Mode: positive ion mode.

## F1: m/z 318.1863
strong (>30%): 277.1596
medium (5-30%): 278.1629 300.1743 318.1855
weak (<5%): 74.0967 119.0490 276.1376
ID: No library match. Ranked ion formulas (unconfirmed): C22H24NO+, score 0.88. The first would be C22H23NO as [M+H]+. If C22H24NO+: peaks explained: 300.1743 C22H22N+, 277.1596 C20H21O+, 276.1376 C19H18NO+. Observed at 3.8 min.

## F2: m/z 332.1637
strong (>30%): 101.0710 105.0336 [C7H5O+] 119.0492 [C8H7O+] 133.0648 [C9H9O+] 290.1538 332.1628 [C20H23NNaO2+ (precursor)]
medium (5-30%): 184.0757 [C12H10NO+] 246.1851 270.2790 276.1377
ID: Likely formula C20H23NO2 ([M+Na]+, ion C20H23NNaO2+). Another ion of the same compound would help confirm this. (p = 0.76). Observed at 3.8 min.

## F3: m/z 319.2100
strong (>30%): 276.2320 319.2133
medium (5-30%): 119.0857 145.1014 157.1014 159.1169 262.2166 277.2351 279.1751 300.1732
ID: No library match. Formula: undetermined. Fragments with one fitting formula: 159.1169 C12H15+, 157.1014 C12H13+, 145.1014 C11H13+, 119.0857 C9H11+. Observed at 4.3 min.

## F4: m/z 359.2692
strong (>30%): 272.2007 [C18H26NO+ (loss of C4H9NO)] 296.2003 [C20H26NO+ (loss of C2H9NO)] 314.2109 [C20H28NO2+ (loss of C2H7N)]
medium (5-30%): 95.0855 [C7H11+] 174.0915 [C11H12NO+] 202.1226 [C13H16NO+] 258.1850 [C17H24NO+] 268.2061 [C19H26N+ (loss of C3H9NO2)] 297.2039 315.2144
ID: Best ion formula, uncertain: C22H35N2O2+. (p = 0.84). Observed at 3.9 min.

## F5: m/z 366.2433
strong (>30%): 348.2330 [C24H30NO+ (loss of H2O)] 366.2413 [C24H32NO2+ (precursor)]
medium (5-30%): 74.0968 [C4H12N+] 95.0855 [C7H11+] 145.1014 [C11H13+] 174.0916 [C11H12NO+] 188.1070 [C12H14NO+] 202.1230 [C13H16NO+] 324.1952 [C21H26NO2+ (loss of C3H6)] 348.1948
ID: Best ion formula, uncertain: C24H32NO2+. (p = 0.84). Observed at 4.2 min.

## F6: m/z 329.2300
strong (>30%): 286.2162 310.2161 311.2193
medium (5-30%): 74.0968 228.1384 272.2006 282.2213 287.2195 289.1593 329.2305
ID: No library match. Formula: undetermined. Losses from the precursor: H2O to 311.2193. Fragments with one fitting formula: 74.0968 C4H12N+. Observed at 4.1 min.

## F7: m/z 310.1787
strong (>30%): 228.1385 [C15H18NO+ (loss of C5H6O)] 256.1696 [C17H22NO+ (loss of C3H2O)] 267.1773 270.1843 294.1845
medium (5-30%): 186.1276 [C13H16N+] 214.1229 [C14H16NO+ (loss of C6H8O)] 242.1539 [C16H20NO+ (loss of C4H4O)] 266.1896 [C19H24N+ (loss of CO2)] 284.2003
ID: Best ion formula, uncertain: C20H24NO2+. A better scan would help confirm this. (p = 0.67). Observed at 4.0 min.

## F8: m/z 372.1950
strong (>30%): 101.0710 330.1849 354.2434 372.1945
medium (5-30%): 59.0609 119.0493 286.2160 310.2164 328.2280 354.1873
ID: Best ion formula, uncertain: C23H27NNaO2+. Another ion of the same compound would help confirm this. Observed at 4.3 min.

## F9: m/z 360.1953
strong (>30%): 88.0759 [C4H10NO+] 298.3102 318.1852 [C22H24NO+ (loss of C2H2O)] 360.1954 [C24H26NO2+ (precursor)]
medium (5-30%): 150.1126 272.2011 274.2165 298.2160 316.2271 342.1830 [C24H24NO+ (loss of H2O)]
ID: Best ion formula, uncertain: C24H26NO2+. A better scan would help confirm this. (p = 0.88). Observed at 4.1 min.

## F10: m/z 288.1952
strong (>30%): 106.0863 [C4H12NO2+] 176.1070 [C11H14NO+] 243.1776 246.1852 [C16H24NO+ (loss of C2H2O)]
medium (5-30%): 88.0757 [C4H10NO+] 162.0914 [C10H12NO+] 218.1542 [C14H20NO+ (loss of C4H6O)] 232.1696 [C15H22NO+ (loss of C3H4O)] 270.1849 [C18H24NO+ (loss of H2O)] 288.1963 [C18H26NO2+ (precursor)]
ID: Best ion formula, uncertain: C18H26NO2+. Another ion of the same compound would help confirm this. (p = 0.70). Observed at 3.9 min.

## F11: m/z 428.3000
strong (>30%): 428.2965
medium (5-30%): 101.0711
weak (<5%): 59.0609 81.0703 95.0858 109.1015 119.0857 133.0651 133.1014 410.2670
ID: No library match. Formula: undetermined. Fragments with one fitting formula: 133.1014 C10H13+, 119.0857 C9H11+, 109.1015 C8H13+, 101.0711 C4H9N2O+, 95.0858 C7H11+, 81.0703 C6H9+, 59.0609 C2H7N2+. Observed at 4.3 min.

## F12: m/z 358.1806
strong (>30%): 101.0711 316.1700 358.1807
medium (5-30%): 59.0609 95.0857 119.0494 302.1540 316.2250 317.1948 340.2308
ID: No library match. Ranked ion formulas (unconfirmed): C16H28N3O4S+, score 0.20. Losses from the precursor: C2H2O to 316.1700. Fragments with one fitting formula: 101.0711 C4H9N2O+, 95.0857 C7H11+, 59.0609 C2H7N2+. Observed at 4.1 min.

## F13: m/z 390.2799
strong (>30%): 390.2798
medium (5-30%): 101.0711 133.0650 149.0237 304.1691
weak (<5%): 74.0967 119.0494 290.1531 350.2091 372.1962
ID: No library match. Formula: undetermined. Fragments with one fitting formula: 101.0711 C4H9N2O+, 74.0967 C4H12N+. Observed at 4.1 min.

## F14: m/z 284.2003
strong (>30%): 243.1777 284.2006 [C19H26NO+ (precursor)]
medium (5-30%): 81.0701 [C6H9+] 95.0855 [C7H11+] 109.1012 [C8H13+] 123.1168 [C9H15+] 160.0758 [C10H10NO+] 174.0915 [C11H12NO+] 188.1071 [C12H14NO+ (loss of C7H12)] 214.1226 [C14H16NO+ (loss of C5H10)]
ID: Best ion formula, uncertain: C19H26NO+. (p = 0.84). Observed at 3.9 min.

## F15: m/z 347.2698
strong (>30%): 246.1853 [C16H24NO+] 260.2007 [C17H26NO+ (loss of C4H9NO)] 284.2005 [C19H26NO+ (loss of C2H9NO)] 302.2111 [C19H28NO2+ (loss of C2H7N)]
medium (5-30%): 97.1012 [C7H13+] 178.1228 [C11H16NO+] 218.1542 [C14H20NO+] 232.1698 [C15H22NO+] 261.2040 330.1841
ID: Best ion formula, uncertain: C21H35N2O2+. (p = 0.84). Observed at 3.9 min.

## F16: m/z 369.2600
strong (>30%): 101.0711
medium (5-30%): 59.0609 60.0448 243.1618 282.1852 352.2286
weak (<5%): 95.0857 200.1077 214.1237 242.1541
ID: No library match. Formula: undetermined. Fragments with one fitting formula: 101.0711 C4H9N2O+, 60.0448 C2H6NO+, 59.0609 C2H7N2+. Observed at 4.1 min.

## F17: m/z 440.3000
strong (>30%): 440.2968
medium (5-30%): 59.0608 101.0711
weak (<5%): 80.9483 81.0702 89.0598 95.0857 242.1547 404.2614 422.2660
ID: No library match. Formula: undetermined. Fragments with one fitting formula: 101.0711 C4H9N2O+, 95.0857 C7H11+, 89.0598 C4H9O2+, 81.0702 C6H9+, 59.0608 C2H7N2+. Observed at 4.3 min.

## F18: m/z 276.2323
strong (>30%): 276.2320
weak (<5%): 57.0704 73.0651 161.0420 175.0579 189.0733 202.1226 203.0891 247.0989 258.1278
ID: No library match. Formula: undetermined. Fragments with one fitting formula: 57.0704 C4H9+. Observed at 4.3 min.

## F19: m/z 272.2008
strong (>30%): 162.0915 [C10H12NO+] 231.1779 272.2008 [C18H26NO+ (precursor)]
medium (5-30%): 69.0702 [C5H9+] 97.1013 [C7H13+] 111.1169 [C8H15+] 160.0759 [C10H10NO+] 174.0915 [C11H12NO+ (loss of C7H14)] 176.1072 [C11H14NO+ (loss of C7H12)] 188.1072 [C12H14NO+ (loss of C6H12)]
ID: Ion formula C18H26NO+; adduct and structure open. (p = 0.96). Observed at 3.8 min.

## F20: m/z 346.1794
strong (>30%): 87.0442 [C4H7O2+] 119.0492 [C8H7O+] 260.2006 304.1691 [C21H22NO+ (loss of C2H2O)] 346.1793 [C23H24NO2+ (precursor)]
medium (5-30%): 118.0863 [C5H12NO2+] 133.0648 [C9H9O+] 284.2003 302.2111 328.1678 [C23H22NO+ (loss of H2O)]
ID: Ion formula C23H24NO2+; adduct and structure open. A better scan would help confirm this. (p = 0.94). Observed at 4.0 min.

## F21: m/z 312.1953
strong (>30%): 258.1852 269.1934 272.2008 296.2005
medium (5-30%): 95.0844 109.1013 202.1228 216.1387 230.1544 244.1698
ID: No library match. Formula: undetermined. Fragments with one fitting formula: 109.1013 C8H13+. Observed at 4.1 min.

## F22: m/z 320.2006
strong (>30%): 279.1754 [C20H23O+ (loss of H4NNa)] 320.2011 [C20H27NNaO+ (precursor)]
medium (5-30%): 105.0701 [C8H9+] 119.0857 [C9H11+] 133.1012 [C10H13+] 145.1014 [C11H13+] 159.1172 [C12H15+] 224.1074 292.1688 [C18H23NNaO+ (loss of C2H4)] 302.1527
ID: Best ion formula, uncertain: C20H27NNaO+. Another ion of the same compound would help confirm this. (p = 0.66). Observed at 4.3 min.

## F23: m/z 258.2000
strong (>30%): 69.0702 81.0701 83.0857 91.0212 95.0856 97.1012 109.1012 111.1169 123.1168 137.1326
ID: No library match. Formula: undetermined. Fragments with one fitting formula: 137.1326 C10H17+, 123.1168 C9H15+, 111.1169 C8H15+, 109.1012 C8H13+, 97.1012 C7H13+, 95.0856 C7H11+, 83.0857 C6H11+, 81.0701 C6H9+, 69.0702 C5H9+. Observed at 4.0 min.

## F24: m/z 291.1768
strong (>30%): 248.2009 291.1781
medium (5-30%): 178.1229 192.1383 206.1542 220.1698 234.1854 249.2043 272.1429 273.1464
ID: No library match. Formula: undetermined. Observed at 3.9 min.

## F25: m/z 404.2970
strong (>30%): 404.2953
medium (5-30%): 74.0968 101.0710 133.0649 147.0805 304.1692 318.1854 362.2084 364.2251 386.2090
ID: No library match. Formula: undetermined. Fragments with one fitting formula: 101.0710 C4H9N2O+, 74.0968 C4H12N+. Observed at 4.3 min.

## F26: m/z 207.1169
strong (>30%): 192.0934 [C15H12+•] 207.1171 [C16H15+ (precursor)]
medium (5-30%): 84.9598 91.0542 [C7H7+] 143.9969
weak (<5%): 102.9701 123.0806 125.9863 165.1138 193.0963
ID: Best ion formula, uncertain: C16H15+. (p = 0.81). Observed at 3.9 min.

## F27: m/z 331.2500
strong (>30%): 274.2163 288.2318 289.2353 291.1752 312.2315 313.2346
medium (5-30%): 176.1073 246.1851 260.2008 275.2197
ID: Best ion formula, uncertain: C18H35O5+. A better scan would help confirm this. Observed at 4.4 min.

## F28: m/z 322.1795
strong (>30%): 266.1539 280.1694 322.1786 [C19H25NNaO2+ (precursor)]
medium (5-30%): 119.0492 [C8H7O+] 277.1615 281.1725 304.1691 [C19H23NNaO+ (loss of H2O)]
weak (<5%): 172.1122 [C12H14N+] 184.0758 198.0914 [C13H12NO+]
ID: Likely formula C19H25NO2 ([M+Na]+, ion C19H25NNaO2+). Another ion of the same compound would help confirm this. (p = 0.77). Observed at 3.8 min.

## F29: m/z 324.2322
strong (>30%): 281.1931 284.2000 [C19H26NO+ (loss of C3H4)] 308.1415 308.1994 [C21H26NO+ (loss of CH4)]
medium (5-30%): 109.1013 [C8H13+] 174.0916 [C11H12NO+] 200.1071 [C13H14NO+] 214.1231 [C14H16NO+] 270.1856 [C18H24NO+ (loss of C4H6)] 298.2166 [C20H28NO+ (loss of C2H2)]
ID: Ion formula C22H30NO+; adduct and structure open. A better scan would help confirm this. (p = 0.91). Observed at 4.3 min.

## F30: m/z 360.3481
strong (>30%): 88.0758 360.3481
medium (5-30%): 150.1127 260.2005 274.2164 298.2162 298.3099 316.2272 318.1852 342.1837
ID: Best ion formula, uncertain: C21H46NO3+. Observed at 4.1 min.

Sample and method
Source given for the study: environmental samples
Instrument: Q Exactive
Preparation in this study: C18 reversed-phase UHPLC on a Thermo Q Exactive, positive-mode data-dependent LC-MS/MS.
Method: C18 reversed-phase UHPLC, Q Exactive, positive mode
Title: EMP 500 Metabolomics
Accession: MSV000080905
